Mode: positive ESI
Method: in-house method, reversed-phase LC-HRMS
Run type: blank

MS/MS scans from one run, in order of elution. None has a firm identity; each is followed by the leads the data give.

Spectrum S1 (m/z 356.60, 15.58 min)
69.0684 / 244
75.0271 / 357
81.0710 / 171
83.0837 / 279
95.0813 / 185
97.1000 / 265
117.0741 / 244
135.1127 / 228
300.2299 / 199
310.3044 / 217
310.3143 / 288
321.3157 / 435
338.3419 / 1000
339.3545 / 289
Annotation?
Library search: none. Formula: undetermined. Fragments with one fitting formula: 135.1127 C5H15N2O2+.

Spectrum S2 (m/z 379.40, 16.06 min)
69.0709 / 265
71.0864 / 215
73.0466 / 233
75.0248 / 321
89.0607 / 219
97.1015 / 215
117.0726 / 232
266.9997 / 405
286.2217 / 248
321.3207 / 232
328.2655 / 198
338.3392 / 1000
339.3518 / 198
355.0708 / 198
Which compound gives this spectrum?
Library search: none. Formula: undetermined. Fragments with one fitting formula: 97.1015 C7H13+.

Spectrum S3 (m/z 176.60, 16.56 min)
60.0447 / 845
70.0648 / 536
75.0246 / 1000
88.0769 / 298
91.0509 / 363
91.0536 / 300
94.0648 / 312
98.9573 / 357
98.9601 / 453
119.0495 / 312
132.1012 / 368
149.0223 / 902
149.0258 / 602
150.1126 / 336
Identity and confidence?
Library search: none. Formula: undetermined.

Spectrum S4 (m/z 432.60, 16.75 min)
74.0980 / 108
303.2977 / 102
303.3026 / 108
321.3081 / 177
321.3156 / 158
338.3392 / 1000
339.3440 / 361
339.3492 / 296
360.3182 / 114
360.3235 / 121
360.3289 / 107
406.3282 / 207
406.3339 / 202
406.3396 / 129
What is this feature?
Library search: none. Formula: undetermined.

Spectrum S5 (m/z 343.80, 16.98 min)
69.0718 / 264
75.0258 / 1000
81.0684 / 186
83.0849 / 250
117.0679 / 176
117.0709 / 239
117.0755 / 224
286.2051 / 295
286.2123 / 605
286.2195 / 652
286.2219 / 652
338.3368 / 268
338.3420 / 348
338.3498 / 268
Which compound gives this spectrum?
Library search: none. Formula: undetermined.

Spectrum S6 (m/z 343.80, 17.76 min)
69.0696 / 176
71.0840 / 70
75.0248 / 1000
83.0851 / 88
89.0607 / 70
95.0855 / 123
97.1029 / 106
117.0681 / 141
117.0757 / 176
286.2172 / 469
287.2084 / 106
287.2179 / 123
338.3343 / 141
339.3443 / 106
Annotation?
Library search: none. Formula: undetermined. Fragments with one fitting formula: 95.0855 C7H11+, 69.0696 C5H9+.

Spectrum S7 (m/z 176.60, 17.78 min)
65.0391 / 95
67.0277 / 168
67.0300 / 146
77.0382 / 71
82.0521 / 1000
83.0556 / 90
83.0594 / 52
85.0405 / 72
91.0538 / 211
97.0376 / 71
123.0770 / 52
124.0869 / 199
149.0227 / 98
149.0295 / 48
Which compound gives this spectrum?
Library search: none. Formula: undetermined.

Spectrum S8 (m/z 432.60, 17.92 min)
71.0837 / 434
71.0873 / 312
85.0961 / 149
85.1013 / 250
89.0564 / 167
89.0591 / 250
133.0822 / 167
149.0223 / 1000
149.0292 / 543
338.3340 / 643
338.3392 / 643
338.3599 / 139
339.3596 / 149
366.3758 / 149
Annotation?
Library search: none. Formula: undetermined. Fragments with one fitting formula: 85.1013 C6H13+.
